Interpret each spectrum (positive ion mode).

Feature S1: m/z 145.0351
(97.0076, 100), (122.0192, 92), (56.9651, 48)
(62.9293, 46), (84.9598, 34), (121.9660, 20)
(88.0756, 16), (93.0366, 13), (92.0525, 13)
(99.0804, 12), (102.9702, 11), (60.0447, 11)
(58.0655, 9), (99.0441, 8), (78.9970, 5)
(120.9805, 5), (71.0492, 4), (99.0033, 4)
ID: Fragments with one fitting formula: 99.0441 C5H7O2+. Formula: undetermined. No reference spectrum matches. RT 289 s.

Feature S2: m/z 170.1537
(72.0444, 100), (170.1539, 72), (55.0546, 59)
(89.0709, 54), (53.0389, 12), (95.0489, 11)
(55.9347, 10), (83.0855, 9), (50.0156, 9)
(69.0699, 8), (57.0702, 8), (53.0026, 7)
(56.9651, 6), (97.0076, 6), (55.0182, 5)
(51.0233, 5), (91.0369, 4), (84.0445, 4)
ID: Ion C10H20NO+, likely [M+H]+ of C10H19NO; structure open. RT 290 s.
Fragment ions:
- m/z 51.0233 C4H3+
- m/z 53.0026 C3HO+
- m/z 53.0389 C4H5+
- m/z 55.0182 C3H3O+
- m/z 55.0546 C4H7+
- m/z 57.0702 C4H9+
- m/z 69.0699 C5H9+
- m/z 72.0444 C3H6NO+
- m/z 83.0855 C6H11+
- m/z 84.0445 C4H6NO+
- m/z 170.1539 precursor

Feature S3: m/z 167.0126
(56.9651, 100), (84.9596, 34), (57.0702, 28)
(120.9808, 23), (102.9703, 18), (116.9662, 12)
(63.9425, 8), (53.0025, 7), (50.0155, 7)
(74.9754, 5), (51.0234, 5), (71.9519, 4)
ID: Likely inorganic or metal-containing ion. RT 290 s.

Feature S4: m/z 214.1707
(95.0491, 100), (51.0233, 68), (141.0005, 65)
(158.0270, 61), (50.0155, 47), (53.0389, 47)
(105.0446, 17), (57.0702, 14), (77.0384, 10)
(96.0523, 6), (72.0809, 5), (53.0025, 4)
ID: Formula: undetermined. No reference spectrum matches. RT 290 s.

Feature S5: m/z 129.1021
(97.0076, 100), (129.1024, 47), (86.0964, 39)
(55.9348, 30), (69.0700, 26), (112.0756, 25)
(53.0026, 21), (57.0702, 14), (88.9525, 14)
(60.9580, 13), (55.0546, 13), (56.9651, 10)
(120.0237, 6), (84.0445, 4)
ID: Ion C6H13N2O+, likely [M+H]+ of C6H12N2O; structure open. RT 290 s.

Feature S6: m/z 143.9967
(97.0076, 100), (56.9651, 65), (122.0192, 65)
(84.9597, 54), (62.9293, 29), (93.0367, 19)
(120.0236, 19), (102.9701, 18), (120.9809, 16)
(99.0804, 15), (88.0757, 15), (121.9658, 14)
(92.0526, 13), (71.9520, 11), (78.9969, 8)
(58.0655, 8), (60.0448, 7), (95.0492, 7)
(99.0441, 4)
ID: Formula: undetermined. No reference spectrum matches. RT 291 s.

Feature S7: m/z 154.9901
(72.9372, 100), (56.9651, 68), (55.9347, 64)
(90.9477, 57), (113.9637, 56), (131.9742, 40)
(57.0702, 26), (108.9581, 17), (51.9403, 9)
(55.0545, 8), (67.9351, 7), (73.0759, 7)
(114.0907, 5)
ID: Likely inorganic or metal-containing ion. RT 291 s.

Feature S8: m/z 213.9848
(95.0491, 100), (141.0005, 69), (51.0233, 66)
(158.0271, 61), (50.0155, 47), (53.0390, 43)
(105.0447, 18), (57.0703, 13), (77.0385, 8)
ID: Formula: undetermined. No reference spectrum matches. RT 291 s.

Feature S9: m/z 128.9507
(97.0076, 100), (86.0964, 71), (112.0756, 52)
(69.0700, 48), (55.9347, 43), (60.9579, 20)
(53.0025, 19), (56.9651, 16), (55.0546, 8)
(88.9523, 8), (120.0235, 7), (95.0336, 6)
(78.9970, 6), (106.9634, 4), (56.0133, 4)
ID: Reads as iron adduct ion (FeC2H3NO2+). A better scan would help confirm this. RT 291 s.

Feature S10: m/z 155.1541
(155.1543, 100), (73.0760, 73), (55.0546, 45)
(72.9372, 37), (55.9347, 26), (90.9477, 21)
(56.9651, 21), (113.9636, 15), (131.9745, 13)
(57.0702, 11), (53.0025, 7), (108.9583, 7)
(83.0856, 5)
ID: Ion formula probably C9H19N2+. The call may need more than this one scan. RT 292 s.

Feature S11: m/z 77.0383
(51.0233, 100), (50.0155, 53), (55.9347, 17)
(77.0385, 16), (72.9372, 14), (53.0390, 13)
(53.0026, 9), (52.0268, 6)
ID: Ion formula probably C6H5+. RT 294 s.
Fragment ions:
- m/z 50.0155 C4H2+•
- m/z 51.0233 C4H3+
- m/z 77.0385 precursor

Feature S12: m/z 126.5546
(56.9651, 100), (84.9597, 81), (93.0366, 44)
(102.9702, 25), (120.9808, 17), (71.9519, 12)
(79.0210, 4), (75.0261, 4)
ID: Likely inorganic or metal-containing ion. RT 294 s.

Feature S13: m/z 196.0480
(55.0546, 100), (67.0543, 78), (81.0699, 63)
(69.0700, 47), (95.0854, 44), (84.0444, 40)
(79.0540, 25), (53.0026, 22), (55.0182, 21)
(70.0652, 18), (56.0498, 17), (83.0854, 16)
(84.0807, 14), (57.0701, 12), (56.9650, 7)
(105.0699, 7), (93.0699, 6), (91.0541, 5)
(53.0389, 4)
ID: Fragments with one fitting formula: 91.0541 C7H7+, 84.0444 C4H6NO+, 56.0498 C3H6N+, 55.0182 C3H3O+. Commonly read as 84.0444 (glutamate or glutamine fragment), though other structures fit. Formula: undetermined. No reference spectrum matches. RT 294 s.

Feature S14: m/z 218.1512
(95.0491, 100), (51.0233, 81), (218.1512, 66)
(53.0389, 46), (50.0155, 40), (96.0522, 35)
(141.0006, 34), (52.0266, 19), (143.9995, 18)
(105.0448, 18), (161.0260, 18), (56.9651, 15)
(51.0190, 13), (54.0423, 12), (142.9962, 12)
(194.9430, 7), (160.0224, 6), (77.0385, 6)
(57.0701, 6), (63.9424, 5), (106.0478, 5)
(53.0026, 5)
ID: Ion C12H21NNaO+, likely [M+Na]+ of C12H21NO; structure open. Another ion of the same compound would help confirm this. RT 295 s.
Fragment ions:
- m/z 50.0155 C4H2+•
- m/z 51.0233 C4H3+
- m/z 53.0026 C3HO+
- m/z 53.0389 C4H5+
- m/z 57.0701 C4H9+
- m/z 77.0385 C6H5+
- m/z 95.0491 C6H7O+
- m/z 218.1512 precursor

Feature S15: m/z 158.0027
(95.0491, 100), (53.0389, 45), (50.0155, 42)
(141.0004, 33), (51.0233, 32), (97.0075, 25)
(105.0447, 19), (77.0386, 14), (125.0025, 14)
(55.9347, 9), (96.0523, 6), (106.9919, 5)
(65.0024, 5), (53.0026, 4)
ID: Formula: undetermined. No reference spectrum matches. RT 295 s.

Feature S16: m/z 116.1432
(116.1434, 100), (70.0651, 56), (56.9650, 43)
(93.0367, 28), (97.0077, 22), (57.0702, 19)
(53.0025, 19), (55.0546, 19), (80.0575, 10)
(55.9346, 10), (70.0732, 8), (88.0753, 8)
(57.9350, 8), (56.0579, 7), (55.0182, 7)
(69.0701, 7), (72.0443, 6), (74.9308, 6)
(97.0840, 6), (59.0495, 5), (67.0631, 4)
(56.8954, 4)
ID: Losses from the precursor: C3H9N to 57.0702. Fragments with one fitting formula: 57.0702 C4H9+. Formula: undetermined. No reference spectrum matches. RT 296 s.

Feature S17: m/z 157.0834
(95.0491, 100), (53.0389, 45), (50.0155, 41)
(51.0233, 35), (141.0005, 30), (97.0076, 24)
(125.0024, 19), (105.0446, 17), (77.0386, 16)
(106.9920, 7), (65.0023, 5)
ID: Ion formula probably C6H14NaO3+. The call may need more than this one scan. RT 296 s.

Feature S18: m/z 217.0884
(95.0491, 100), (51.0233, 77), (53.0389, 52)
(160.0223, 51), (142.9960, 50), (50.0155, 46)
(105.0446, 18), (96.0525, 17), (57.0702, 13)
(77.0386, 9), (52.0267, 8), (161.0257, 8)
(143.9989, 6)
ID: Fragments with one fitting formula: 95.0491 C6H7O+, 57.0702 C4H9+, 53.0389 C4H5+, 51.0233 C4H3+. Formula candidates: C10H17O3S+, score 0.11. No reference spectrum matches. RT 297 s.

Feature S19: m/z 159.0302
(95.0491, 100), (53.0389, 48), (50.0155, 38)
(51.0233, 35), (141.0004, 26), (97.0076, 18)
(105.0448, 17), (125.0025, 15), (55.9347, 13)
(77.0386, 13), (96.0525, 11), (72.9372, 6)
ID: Composition C6H8NO2S+; not identified further. The selected precursor is its M+1 isotope peak. RT 297 s.

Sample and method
Organism: Homo sapiens
Mass spectrometer: Q Exactive
Study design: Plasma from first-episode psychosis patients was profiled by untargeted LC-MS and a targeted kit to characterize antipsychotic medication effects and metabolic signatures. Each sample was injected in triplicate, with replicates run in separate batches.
Sample metadata: material: plasma; clinical group: first episode psychosis
Title: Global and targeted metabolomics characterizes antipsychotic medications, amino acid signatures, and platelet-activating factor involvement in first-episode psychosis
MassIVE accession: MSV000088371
